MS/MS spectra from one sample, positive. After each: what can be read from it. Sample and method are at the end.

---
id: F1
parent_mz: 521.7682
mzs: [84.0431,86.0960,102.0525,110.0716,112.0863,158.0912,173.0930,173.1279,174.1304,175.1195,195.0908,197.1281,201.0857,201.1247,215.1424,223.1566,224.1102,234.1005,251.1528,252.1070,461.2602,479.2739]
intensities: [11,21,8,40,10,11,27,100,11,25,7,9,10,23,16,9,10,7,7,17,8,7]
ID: Low-mass fragments fit 112.0863 C5H10N3+, 86.0960 C5H12N+. Commonly read as 86.0960 (leucine or isoleucine immonium), though other structures fit. Formula: undetermined. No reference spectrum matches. Observed at 245 s.

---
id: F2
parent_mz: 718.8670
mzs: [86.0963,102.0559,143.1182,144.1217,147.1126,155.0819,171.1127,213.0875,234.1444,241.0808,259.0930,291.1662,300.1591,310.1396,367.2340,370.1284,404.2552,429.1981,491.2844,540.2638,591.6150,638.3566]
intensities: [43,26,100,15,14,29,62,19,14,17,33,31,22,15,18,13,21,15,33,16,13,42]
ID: Low-mass fragments fit 171.1127 C8H15N2O2+, 155.0819 C7H11N2O2+, 147.1126 C6H15N2O2+, 143.1182 C7H15N2O+, 86.0963 C5H12N+. Commonly read as 86.0963 (leucine or isoleucine immonium), though other structures fit. Formula: undetermined. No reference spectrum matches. Observed at 255 s.

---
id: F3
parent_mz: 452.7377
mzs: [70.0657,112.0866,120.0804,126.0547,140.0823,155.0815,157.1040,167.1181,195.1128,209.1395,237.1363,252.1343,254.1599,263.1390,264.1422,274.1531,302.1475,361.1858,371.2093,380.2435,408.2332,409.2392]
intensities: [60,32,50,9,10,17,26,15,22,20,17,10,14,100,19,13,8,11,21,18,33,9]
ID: Low-mass fragments fit 167.1181 C9H15N2O+, 155.0815 C7H11N2O2+, 126.0547 C6H8NO2+, 120.0804 C8H10N+, 112.0866 C5H10N3+, 70.0657 C4H8N+. Commonly read as 120.0804 (phenylalanine immonium), 70.0657 (proline immonium), though other structures fit. Formula: undetermined. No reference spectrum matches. Observed at 242 s.

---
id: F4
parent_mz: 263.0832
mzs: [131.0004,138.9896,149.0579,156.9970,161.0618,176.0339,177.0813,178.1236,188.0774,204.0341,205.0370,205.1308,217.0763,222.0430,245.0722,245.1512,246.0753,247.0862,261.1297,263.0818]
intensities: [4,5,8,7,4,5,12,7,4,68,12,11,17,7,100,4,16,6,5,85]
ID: Losses from the precursor: H2O to 245.0722, CH2O2 to 217.0763. Tentative formulas, best first: C14H16O3P+ 0.59. The first would be C14H15O3P as [M+H]+. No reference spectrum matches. Observed at 251 s.

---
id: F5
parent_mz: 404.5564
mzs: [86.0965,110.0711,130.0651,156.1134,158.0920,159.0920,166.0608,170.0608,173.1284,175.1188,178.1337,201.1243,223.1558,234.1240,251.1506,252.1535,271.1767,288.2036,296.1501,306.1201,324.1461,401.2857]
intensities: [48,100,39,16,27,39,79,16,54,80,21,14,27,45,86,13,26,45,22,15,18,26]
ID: Low-mass fragments fit 173.1284 C8H17N2O2+, 159.0920 C10H11N2+, 158.0920 C6H12N3O2+, 130.0651 C9H8N+, 110.0711 C5H8N3+, 86.0965 C5H12N+. Commonly read as 159.0920 (tryptophan immonium), 130.0651 (indole methylene), 110.0711 (histidine immonium), though other structures fit. Formula: undetermined. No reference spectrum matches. Observed at 237 s.

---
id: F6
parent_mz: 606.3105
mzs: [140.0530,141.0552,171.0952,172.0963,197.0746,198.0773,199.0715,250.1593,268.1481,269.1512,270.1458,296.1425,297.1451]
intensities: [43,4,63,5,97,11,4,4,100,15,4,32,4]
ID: Likely CC(C)c1nc(CN(C)C(=O)NC(C(=O)NC(Cc2ccccc2)CC2OC(=O)NC2Cc2ccccc2)C(C)C)cs1 (C33H43N5O4S, [M+H]+). Observed at 395 s.
Ranked candidates for C33H43N5O4S [M+H]+: CC(C)c1nc(CN(C)C(=O)NC(C(=O)NC(Cc2ccccc2)CC2OC(=O)NC2Cc2ccccc2)C(C)C)cs1: 0.77; other: 0.23
Peak formulas, by exact mass: 270.1458: C12H20N3O4+; 268.1481: C13H22N3OS+; 199.0715: C8H11N2O4+; 197.0746: C9H13N2OS+; 171.0952: C8H15N2S+; 140.0530: C7H10NS+

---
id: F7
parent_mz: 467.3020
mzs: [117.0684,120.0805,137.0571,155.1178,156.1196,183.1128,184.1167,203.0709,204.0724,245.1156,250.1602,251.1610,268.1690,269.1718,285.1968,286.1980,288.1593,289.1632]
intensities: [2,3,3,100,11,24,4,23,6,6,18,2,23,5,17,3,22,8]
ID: [M+H]+ of C27H38N4O3; best candidate, uncertain: CC(C)C(C(=O)NC(Cc1ccccc1)CC(O)C(N)Cc1ccccc1)N1CCCNC1=O. Class: Carboxylic acids and derivatives. Observed at 273 s.
Ranked candidates for C27H38N4O3 [M+H]+: CC(C)C(C(=O)NC(Cc1ccccc1)CC(O)C(N)Cc1ccccc1)N1CCCNC1=O: 0.53; other: 0.47
Peak formulas, by exact mass: 288.1593: C17H22NO3+; 285.1968: C18H25N2O+; 268.1690: C18H22NO+; 203.0709: C12H11O3+; 183.1128: C9H15N2O2+; 155.1178: C8H15N2O+

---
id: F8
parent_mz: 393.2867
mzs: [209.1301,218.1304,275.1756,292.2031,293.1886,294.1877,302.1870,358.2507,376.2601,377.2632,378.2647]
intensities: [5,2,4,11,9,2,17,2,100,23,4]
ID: [M+NH4]+ of C21H33N3O3; best candidate, uncertain: CC(C)(C)C(=O)Nc1cc(NC(=O)C(C)(C)C)cc(NC(=O)C(C)(C)C)c1. Observed at 367 s.
Ranked candidates for C21H33N3O3 [M+NH4]+: CC(C)(C)C(=O)Nc1cc(NC(=O)C(C)(C)C)cc(NC(=O)C(C)(C)C)c1: 0.67; N-[3,5-bis(2-methylbutanoylamino)phenyl]-2-methylbutanamide, CCC(C)C(=O)Nc1cc(NC(=O)C(C)CC)cc(NC(=O)C(C)CC)c1: 0.05; other: 0.28
Peak formulas, by exact mass: 376.2601: C21H34N3O3+ (loss of NH3); 302.1870: C19H26O3+•; 275.1756: C16H23N2O2+

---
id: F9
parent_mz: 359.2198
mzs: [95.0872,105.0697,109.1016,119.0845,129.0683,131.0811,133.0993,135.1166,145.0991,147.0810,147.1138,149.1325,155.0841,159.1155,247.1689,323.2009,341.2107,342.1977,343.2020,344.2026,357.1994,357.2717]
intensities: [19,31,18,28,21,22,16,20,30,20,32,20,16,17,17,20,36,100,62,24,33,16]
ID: C20H32NaO4+; most likely C20H32O4 as [M+Na]+. No structure assigned. Observed at 369 s.

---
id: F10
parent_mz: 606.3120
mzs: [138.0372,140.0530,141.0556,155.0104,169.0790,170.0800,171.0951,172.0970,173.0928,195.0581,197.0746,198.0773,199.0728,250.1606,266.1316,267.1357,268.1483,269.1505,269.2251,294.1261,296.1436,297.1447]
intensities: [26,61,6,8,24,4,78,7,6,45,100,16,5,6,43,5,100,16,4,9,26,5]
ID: Likely CC(C)c1nc(CN(C)C(=O)NC(C(=O)NC(Cc2ccccc2)CC2OC(=O)NC2Cc2ccccc2)C(C)C)cs1 (C33H43N5O4S, [M+H]+). Observed at 398 s.
Ranked candidates for C33H43N5O4S [M+H]+: CC(C)c1nc(CN(C)C(=O)NC(C(=O)NC(Cc2ccccc2)CC2OC(=O)NC2Cc2ccccc2)C(C)C)cs1: 0.75; other: 0.25
Peak formulas, by exact mass: 294.1261: C14H20N3O2S+; 269.2251: C20H29+; 268.1483: C13H22N3OS+; 266.1316: C13H20N3OS+; 197.0746: C9H13N2OS+; 195.0581: C9H11N2OS+; 173.0928: C7H13N2O3+; 171.0951: C8H15N2S+; 169.0790: C8H13N2S+; 140.0530: C7H10NS+; 138.0372: C7H8NS+

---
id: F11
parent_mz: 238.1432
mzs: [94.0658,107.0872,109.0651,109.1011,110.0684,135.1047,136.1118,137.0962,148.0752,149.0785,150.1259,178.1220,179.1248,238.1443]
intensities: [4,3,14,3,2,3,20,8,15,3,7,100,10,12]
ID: C13H20NO3+; most likely C13H19NO3 as [M+H]+. No structure assigned. Observed at 328 s.
Peak formulas, by exact mass: 238.1443: C13H20NO3+ precursor; 178.1220: C11H16NO+ (loss of C2H4O2); 148.0752: C9H10NO+ (loss of C4H10O2); 137.0962: C9H13O+; 136.1118: C9H14N+; 109.0651: C7H9O+

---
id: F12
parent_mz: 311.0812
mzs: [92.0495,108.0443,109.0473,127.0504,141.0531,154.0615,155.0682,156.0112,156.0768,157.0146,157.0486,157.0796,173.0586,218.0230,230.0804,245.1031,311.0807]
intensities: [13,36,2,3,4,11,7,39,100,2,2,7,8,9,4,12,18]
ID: Likely Sulfadimethoxine, COc1cc(NS(=O)(=O)c2ccc(N)cc2)nc(OC)n1 (C12H14N4O4S, [M+H]+). Class: Benzene and substituted derivatives. Observed at 264 s.
Ranked candidates for C12H14N4O4S [M+H]+: Sulfadimethoxine, COc1cc(NS(=O)(=O)c2ccc(N)cc2)nc(OC)n1: 0.79; sulphamoprine, COc1cc(OC)nc(NS(=O)(=O)c2ccc(N)cc2)n1: 0.09; Sulfadoxine, COc1ncnc(NS(=O)(=O)c2ccc(N)cc2)c1OC: 0.05; other: 0.07
Peak formulas, by exact mass: 311.0807: C12H15N4O4S+ precursor; 245.1031: C12H13N4O2+ (loss of H2O2S); 218.0230: C6H8N3O4S+ (loss of C6H7N); 156.0768: C6H10N3O2+; 156.0112: C6H6NO2S+; 154.0615: C6H8N3O2+; 108.0443: C6H6NO+; 92.0495: C6H6N+

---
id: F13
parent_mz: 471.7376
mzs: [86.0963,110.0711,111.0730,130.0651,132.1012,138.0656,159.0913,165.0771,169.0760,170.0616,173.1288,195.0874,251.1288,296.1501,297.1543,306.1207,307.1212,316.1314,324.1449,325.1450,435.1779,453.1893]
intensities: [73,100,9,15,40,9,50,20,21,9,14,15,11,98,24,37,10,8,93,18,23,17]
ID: Low-mass fragments fit 159.0913 C10H11N2+, 138.0656 C6H8N3O+, 130.0651 C9H8N+, 110.0711 C5H8N3+, 86.0963 C5H12N+. Commonly read as 159.0913 (tryptophan immonium), 110.0711 (histidine immonium), 86.0963 (leucine or isoleucine immonium), though other structures fit. Formula: undetermined. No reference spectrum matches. Observed at 240 s.

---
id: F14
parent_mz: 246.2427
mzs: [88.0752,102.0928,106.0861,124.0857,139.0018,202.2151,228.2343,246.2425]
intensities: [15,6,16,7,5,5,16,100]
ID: Composition C14H32NO2+; not identified further. This scan alone may not settle the call. Observed at 306 s.

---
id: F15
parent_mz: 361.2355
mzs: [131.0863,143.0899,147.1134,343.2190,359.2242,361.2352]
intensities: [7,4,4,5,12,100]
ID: Ion formula probably C20H34NaO4+. Observed at 373 s.

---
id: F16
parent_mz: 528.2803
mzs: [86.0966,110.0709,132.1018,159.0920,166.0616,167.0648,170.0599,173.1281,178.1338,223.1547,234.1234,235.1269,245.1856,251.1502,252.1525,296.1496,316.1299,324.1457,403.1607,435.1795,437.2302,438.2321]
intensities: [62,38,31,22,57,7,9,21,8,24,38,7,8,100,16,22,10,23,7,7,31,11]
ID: Low-mass fragments fit 159.0920 C10H11N2+, 132.1018 C6H14NO2+, 110.0709 C5H8N3+, 86.0966 C5H12N+. Commonly read as 159.0920 (tryptophan immonium), 110.0709 (histidine immonium), 86.0966 (leucine or isoleucine immonium), though other structures fit. Formula: undetermined. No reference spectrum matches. Observed at 256 s.

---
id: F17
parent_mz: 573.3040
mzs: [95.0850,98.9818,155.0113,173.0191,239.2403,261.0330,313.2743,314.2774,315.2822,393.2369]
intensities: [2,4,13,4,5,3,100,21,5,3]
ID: Ion formula probably C25H50O12P+. This scan alone may not settle the call. Observed at 412 s.
Peak formulas, by exact mass: 313.2743: C19H37O3+; 155.0113: C3H8O5P+

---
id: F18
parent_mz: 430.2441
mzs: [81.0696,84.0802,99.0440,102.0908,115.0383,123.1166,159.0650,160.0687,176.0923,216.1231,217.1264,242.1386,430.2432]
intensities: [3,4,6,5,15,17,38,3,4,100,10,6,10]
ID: Likely COC(=O)CCC(=O)OCCN1C(C)(C)CC(OC(=O)CCC(=O)OC)CC1(C)C (C21H35NO8, [M+H]+). Class: Carboxylic acids and derivatives. Observed at 238 s.
Ranked candidates for C21H35NO8 [M+H]+: COC(=O)CCC(=O)OCCN1C(C)(C)CC(OC(=O)CCC(=O)OC)CC1(C)C: 0.78; other: 0.22
Peak formulas, by exact mass: 430.2432: C21H36NO8+ precursor; 242.1386: C12H20NO4+; 216.1231: C10H18NO4+; 159.0650: C7H11O4+; 123.1166: C9H15+; 115.0383: C5H7O3+; 102.0908: C5H12NO+; 99.0440: C5H7O2+

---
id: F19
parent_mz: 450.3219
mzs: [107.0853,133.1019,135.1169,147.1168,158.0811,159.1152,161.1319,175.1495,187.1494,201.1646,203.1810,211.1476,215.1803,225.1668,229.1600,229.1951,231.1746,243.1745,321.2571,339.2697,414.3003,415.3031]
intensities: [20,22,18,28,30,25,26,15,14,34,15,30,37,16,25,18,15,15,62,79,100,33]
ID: Likely Glycoursodeoxycholic acid, CC(CCC(=O)NCC(=O)O)C1CCC2C3C(O)CC4CC(O)CCC4(C)C3CCC12C (C26H43NO5, [M+H]+). Observed at 356 s.
Ranked candidates for C26H43NO5 [M+H]+: Glycoursodeoxycholic acid, CC(CCC(=O)NCC(=O)O)C1CCC2C3C(O)CC4CC(O)CCC4(C)C3CCC12C: 0.81; glycodeoxycholic acid, CC(CCC(=O)NCC(=O)O)C1CCC2C3CCC4CC(O)CCC4(C)C3CC(O)C12C: 0.03; other: 0.16
Peak formulas, by exact mass: 414.3003: C26H40NO3+ (loss of 2 H2O); 321.2571: C24H33+; 243.1745: C17H23O+; 231.1746: C16H23O+; 229.1951: C17H25+; 211.1476: C16H19+; 201.1646: C15H21+; 161.1319: C12H17+; 158.0811: C7H12NO3+; 147.1168: C11H15+; 135.1169: C10H15+; 133.1019: C10H13+; 107.0853: C8H11+

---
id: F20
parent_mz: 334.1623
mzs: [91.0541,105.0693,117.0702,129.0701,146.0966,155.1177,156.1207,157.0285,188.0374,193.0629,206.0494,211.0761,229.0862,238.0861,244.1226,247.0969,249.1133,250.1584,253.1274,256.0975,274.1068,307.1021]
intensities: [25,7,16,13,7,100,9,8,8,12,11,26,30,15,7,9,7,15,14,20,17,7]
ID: Low-mass fragments fit 155.1177 C8H15N2O+, 146.0966 C10H12N+, 129.0701 C10H9+, 117.0702 C9H9+, 105.0693 C8H9+, 91.0541 C7H7+. Commonly read as 91.0541 (benzyl or tropylium), though other structures fit. Formula: undetermined. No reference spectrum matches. Observed at 403 s.

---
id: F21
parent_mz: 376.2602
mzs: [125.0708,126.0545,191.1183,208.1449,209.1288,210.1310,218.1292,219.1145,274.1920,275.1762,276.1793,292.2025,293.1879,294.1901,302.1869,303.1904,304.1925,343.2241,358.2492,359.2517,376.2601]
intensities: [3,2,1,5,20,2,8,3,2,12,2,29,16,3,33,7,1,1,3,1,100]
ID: Likely CC(C)(C)C(=O)Nc1cc(NC(=O)C(C)(C)C)cc(NC(=O)C(C)(C)C)c1 (C21H33N3O3, [M+H]+). Observed at 366 s.
Ranked candidates for C21H33N3O3 [M+H]+: CC(C)(C)C(=O)Nc1cc(NC(=O)C(C)(C)C)cc(NC(=O)C(C)(C)C)c1: 0.71; other: 0.29
Peak formulas, by exact mass: 376.2601: C21H34N3O3+ precursor; 358.2492: C21H32N3O2+ (loss of H2O); 302.1869: C17H24N3O2+ (loss of C4H10O); 293.1879: C19H23N3+•; 292.2025: C16H26N3O2+ (loss of C5H8O); 275.1762: C16H23N2O2+; 274.1920: C16H24N3O+; 218.1292: C12H16N3O+; 209.1288: C11H17N2O2+; 208.1449: C11H18N3O+; 191.1183: C11H15N2O+; 126.0545: C6H8NO2+; 125.0708: C6H9N2O+

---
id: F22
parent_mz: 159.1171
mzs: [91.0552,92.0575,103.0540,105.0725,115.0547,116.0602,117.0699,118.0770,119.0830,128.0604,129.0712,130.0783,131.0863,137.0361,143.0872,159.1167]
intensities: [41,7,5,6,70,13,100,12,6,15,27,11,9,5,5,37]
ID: Ion formula probably C12H15+. This spectrum alone may not be enough to confirm it. Observed at 273 s.
Peak formulas, by exact mass: 159.1167: C12H15+ precursor; 131.0863: C10H11+ (loss of C2H4); 130.0783: C10H10+•; 118.0770: C9H10+•; 117.0699: C9H9+ (loss of C3H6); 115.0547: C9H7+ (loss of C3H8); 103.0540: C8H7+ (loss of C4H8); 91.0552: C7H7+ (loss of C5H8)

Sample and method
Organism or sample type: Homo sapiens
Acquired on: maXis
Study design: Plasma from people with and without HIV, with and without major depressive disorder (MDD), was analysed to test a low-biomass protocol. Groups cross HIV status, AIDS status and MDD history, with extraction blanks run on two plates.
This injection: material: blood plasma; clinical group: HIV+, Lifetime MDD; mdd onset: After HIV
Project: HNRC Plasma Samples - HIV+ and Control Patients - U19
